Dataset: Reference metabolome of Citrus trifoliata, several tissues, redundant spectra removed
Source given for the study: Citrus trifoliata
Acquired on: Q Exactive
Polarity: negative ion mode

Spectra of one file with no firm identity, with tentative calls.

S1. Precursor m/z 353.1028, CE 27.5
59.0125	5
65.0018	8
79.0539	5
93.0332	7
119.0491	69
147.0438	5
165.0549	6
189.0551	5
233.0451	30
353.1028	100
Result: Ion formula C20H17O6-; adduct and structure open.

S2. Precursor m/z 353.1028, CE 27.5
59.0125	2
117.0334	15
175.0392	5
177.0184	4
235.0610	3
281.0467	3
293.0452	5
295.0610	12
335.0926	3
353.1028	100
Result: Ion C20H17O6-, likely [M-H]- of C20H18O6; structure open.

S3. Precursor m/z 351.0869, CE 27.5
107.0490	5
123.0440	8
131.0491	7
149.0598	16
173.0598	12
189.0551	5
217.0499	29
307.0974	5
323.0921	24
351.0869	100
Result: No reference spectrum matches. No formula scored well. Precursor loses CO to 323.0921, CO2 to 307.0974.
